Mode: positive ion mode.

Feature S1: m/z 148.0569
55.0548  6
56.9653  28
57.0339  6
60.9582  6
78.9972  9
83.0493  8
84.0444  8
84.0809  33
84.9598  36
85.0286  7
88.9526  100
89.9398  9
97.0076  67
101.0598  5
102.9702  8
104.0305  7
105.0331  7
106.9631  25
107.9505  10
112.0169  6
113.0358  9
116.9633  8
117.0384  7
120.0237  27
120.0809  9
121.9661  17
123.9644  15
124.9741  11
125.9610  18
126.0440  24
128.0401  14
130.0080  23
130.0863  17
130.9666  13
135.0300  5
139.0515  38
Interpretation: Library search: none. Formula: undetermined. Low-mass fragments fit 101.0598 C5H9O2+. It comes off at 38 s.

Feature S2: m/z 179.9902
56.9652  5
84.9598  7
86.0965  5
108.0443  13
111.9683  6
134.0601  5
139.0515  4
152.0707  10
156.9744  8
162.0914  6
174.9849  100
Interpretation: Reads as inorganic or metal-containing ion. This scan alone may not settle the call. Estimated probability 0.78. It comes off at 38 s.

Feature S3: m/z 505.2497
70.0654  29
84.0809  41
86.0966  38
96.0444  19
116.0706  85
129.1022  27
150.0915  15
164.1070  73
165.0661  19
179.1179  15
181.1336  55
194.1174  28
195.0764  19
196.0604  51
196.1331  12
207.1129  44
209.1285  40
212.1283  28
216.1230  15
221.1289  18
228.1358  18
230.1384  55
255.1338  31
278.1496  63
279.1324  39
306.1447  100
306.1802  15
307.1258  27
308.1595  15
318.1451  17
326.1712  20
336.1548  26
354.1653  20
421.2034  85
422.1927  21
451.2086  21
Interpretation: Tentative composition C21H37N4O10+. Estimated probability 0.59. It comes off at 38 s.
Fragment ions: 70.0654: C4H8N+; 84.0809: C5H10N+; 86.0966: C5H12N+; 96.0444: C5H6NO+; 116.0706: C5H10NO2+; 129.1022: C6H13N2O+; 150.0915: C9H12NO+; 164.1070: C10H14NO+; 165.0661: C8H9N2O2+; 179.1179: C10H15N2O+; 181.1336: C10H17N2O+; 194.1174: C11H16NO2+; 195.0764: C9H11N2O3+; 196.0604: C9H10NO4+; 196.1331: C11H18NO2+; 207.1129: C11H15N2O2+; 209.1285: C11H17N2O2+; 212.1283: C11H18NO3+; 216.1230: C10H18NO4+; 221.1289: C12H17N2O2+; 230.1384: C11H20NO4+; 255.1338: C12H19N2O4+; 278.1496: C14H20N3O3+; 306.1802: C16H24N3O3+; 308.1595: C15H22N3O4+; 318.1451: C18H22O5+•; 326.1712: C15H24N3O5+; 354.1653: C16H24N3O6+; 422.1927: C20H28N3O7+ (loss of CH9NO3)

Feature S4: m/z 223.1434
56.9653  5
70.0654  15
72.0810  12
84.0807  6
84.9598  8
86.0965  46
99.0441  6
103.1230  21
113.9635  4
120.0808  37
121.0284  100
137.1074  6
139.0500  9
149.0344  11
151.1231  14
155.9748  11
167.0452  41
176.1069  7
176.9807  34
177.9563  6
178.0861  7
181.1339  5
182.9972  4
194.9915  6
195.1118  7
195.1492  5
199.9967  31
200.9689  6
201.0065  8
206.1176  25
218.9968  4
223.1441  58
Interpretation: Tentative composition C12H19N2O2+. Estimated probability 0.83. It comes off at 39 s.
Fragment ions: 70.0654: C4H8N+; 72.0810: C4H10N+; 84.0807: C5H10N+; 86.0965: C5H12N+; 99.0441: C5H7O2+; 103.1230: C5H15N2+; 120.0808: C8H10N+; 121.0284: C7H5O2+; 137.1074: C8H13N2+ (loss of C4H6O2); 139.0500: C6H7N2O2+ (loss of C6H12); 151.1231: C9H15N2+ (loss of C3H4O2); 176.1069: C11H14NO+ (loss of CH5NO); 178.0861: C10H12NO2+ (loss of C2H7N); 181.1339: C10H17N2O+ (loss of C2H2O); 195.1118: C10H15N2O2+ (loss of C2H4); 195.1492: C11H19N2O+ (loss of CO); 206.1176: C12H16NO2+ (loss of NH3); 223.1441: C12H19N2O2+ precursor

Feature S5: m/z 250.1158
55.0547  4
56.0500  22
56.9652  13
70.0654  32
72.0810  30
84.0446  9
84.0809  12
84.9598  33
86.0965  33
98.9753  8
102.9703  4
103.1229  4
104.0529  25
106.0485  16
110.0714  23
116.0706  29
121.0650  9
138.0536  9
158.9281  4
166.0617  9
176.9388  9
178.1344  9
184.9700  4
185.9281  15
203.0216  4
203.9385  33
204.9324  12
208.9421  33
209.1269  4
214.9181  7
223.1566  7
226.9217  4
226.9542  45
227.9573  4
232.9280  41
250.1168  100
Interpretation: Tentative composition C10H17N3NaO3+. Another ion of the same compound would help confirm this. It comes off at 39 s.

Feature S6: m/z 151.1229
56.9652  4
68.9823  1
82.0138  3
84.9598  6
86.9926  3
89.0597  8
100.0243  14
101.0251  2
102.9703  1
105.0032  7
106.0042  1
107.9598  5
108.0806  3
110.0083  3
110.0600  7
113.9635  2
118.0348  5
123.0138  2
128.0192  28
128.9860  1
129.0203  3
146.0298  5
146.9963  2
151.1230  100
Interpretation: Tentative composition C9H15N2+. This scan alone may not settle the call. It comes off at 40 s.

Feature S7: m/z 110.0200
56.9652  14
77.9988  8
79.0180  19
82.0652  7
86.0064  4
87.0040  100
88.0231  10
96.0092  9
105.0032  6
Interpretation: Likely magnesium adduct ion: MgC2H4N3O+. This scan alone may not settle the call. Estimated probability 0.89. It comes off at 40 s.

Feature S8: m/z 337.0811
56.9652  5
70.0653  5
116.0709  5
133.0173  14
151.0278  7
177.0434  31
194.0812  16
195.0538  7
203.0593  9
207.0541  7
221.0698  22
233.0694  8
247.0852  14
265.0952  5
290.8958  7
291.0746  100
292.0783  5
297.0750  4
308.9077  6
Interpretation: Reads as metal adduct ion. Estimated probability 0.57. It comes off at 41 s.

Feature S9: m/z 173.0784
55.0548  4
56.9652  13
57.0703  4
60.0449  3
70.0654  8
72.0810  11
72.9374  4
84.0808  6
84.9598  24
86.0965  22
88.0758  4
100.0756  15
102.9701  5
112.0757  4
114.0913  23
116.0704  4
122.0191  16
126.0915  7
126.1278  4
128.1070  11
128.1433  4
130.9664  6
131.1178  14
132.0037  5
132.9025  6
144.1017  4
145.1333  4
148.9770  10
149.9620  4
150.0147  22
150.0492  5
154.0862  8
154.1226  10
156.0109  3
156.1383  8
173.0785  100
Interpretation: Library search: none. Formula: undetermined. Low-mass fragments fit 116.0704 C5H10NO2+, 100.0756 C5H10NO+, 70.0654 C4H8N+, 57.0703 C4H9+. Commonly read as 70.0654 (proline immonium), though other structures fit. It comes off at 41 s.

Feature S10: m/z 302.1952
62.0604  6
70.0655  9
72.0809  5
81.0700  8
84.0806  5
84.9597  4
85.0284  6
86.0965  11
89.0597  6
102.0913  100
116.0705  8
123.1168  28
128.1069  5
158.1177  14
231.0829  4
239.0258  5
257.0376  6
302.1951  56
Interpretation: Tentative composition C15H28NO5+. Estimated probability 0.61. It comes off at 43 s.
Fragment ions: 62.0604: C2H8NO+; 70.0655: C4H8N+; 72.0809: C4H10N+; 81.0700: C6H9+; 84.0806: C5H10N+; 85.0284: C4H5O2+; 86.0965: C5H12N+; 89.0597: C4H9O2+; 102.0913: C5H12NO+; 116.0705: C5H10NO2+; 123.1168: C9H15+; 128.1069: C7H14NO+; 158.1177: C8H16NO2+; 302.1951: C15H28NO5+ precursor
Possible structures for C15H27NO5 [M+H]+ (probability): CC1(C)CC(OC(=O)CCC(=O)O)CC(C)(C)N1CCO (0.18); CCON1C(C)(C)CC(OC(=O)CCC(=O)O)CC1(C)C (0.03); something else (0.79)

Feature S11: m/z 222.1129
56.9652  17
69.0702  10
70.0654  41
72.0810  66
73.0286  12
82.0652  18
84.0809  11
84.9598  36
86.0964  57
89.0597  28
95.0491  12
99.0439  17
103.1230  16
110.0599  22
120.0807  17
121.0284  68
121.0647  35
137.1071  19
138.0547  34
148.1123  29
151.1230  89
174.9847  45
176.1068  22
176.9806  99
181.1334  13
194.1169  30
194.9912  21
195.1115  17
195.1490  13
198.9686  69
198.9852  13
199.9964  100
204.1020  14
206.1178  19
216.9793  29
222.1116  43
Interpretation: The ion is C12H16NO3+. This scan alone may not settle the call. It comes off at 45 s.

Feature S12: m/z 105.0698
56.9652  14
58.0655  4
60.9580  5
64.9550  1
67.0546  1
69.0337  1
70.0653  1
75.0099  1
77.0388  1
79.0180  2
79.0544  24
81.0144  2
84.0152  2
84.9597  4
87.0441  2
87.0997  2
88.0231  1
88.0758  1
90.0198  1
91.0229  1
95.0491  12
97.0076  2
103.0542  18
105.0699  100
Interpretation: The ion is C8H9+. It comes off at 46 s.

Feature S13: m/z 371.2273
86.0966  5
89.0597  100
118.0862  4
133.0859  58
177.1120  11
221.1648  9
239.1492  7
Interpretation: Likely Octaethylene glycol, OCCOCCOCCOCCOCCOCCOCCOCCO (C16H34O9, [M+H]+). Estimated probability 0.88. It comes off at 46 s.
Fragment ions: 89.0597: C4H9O2+ from *CCOCCO; 177.1120: C8H17O4+ from *CCOCCOCCOCCO; 239.1492: C10H23O6+ from *OCCOCCOCCOCCOCCO
Possible structures for C16H34O9 [M+H]+ (probability): Octaethylene glycol, OCCOCCOCCOCCOCCOCCOCCOCCO (0.88); something else (0.12)

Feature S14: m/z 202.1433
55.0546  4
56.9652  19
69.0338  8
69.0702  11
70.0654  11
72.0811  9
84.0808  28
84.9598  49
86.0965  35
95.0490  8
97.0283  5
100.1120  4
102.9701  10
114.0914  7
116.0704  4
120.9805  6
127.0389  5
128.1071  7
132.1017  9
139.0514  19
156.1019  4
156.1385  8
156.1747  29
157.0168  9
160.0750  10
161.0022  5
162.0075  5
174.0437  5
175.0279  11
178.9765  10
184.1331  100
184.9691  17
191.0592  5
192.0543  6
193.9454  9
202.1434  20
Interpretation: Tentative composition C10H20NO3+. Estimated probability 0.88. It comes off at 46 s.
Fragment ions: 55.0546: C4H7+; 69.0338: C4H5O+; 69.0702: C5H9+; 70.0654: C4H8N+; 72.0811: C4H10N+; 84.0808: C5H10N+; 86.0965: C5H12N+; 95.0490: C6H7O+; 97.0283: C5H5O2+; 100.1120: C6H14N+; 114.0914: C6H12NO+ (loss of C4H8O2); 116.0704: C5H10NO2+ (loss of C5H10O); 128.1071: C7H14NO+ (loss of C3H6O2); 132.1017: C6H14NO2+ (loss of C4H6O); 156.1019: C8H14NO2+ (loss of C2H6O); 156.1385: C9H18NO+ (loss of CH2O2); 184.1331: C10H18NO2+ (loss of H2O); 202.1434: C10H20NO3+ precursor

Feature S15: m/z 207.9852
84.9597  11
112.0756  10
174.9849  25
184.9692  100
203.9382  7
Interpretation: Reads as inorganic or metal-containing ion. Estimated probability 0.80. It comes off at 47 s.

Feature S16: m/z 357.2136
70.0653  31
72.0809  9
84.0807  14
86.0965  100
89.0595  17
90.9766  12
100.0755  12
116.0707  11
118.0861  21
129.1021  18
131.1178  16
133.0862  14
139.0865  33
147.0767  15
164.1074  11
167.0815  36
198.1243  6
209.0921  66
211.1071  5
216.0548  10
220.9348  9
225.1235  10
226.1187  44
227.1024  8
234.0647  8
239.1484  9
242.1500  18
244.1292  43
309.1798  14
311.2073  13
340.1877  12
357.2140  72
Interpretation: Ion C16H29N4O5+, likely [M+H]+ of C16H28N4O5; structure open. Estimated probability 0.78. It comes off at 47 s.
Fragment ions: 70.0653: C4H8N+; 72.0809: C4H10N+; 84.0807: C5H10N+; 86.0965: C5H12N+; 89.0595: C4H9O2+; 100.0755: C5H10NO+; 116.0707: C5H10NO2+; 118.0861: C5H12NO2+; 129.1021: C6H13N2O+; 131.1178: C6H15N2O+; 139.0865: C7H11N2O+; 147.0767: C5H11N2O3+; 164.1074: C10H14NO+; 167.0815: C8H11N2O2+; 198.1243: C9H16N3O2+; 209.0921: C10H13N2O3+; 211.1071: C10H15N2O3+; 225.1235: C11H17N2O3+; 226.1187: C10H16N3O3+; 227.1024: C10H15N2O4+; 242.1500: C11H20N3O3+; 244.1292: C10H18N3O4+; 311.2073: C15H27N4O3+ (loss of CH2O2); 340.1877: C16H26N3O5+ (loss of NH3); 357.2140: C16H29N4O5+ precursor

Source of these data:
Sample origin: Homo sapiens
Instrument: Q Exactive
Study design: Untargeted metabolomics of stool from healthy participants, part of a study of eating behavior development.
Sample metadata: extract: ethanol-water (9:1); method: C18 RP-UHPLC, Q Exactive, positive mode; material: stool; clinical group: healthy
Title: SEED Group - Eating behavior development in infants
Keywords: Metabolomics
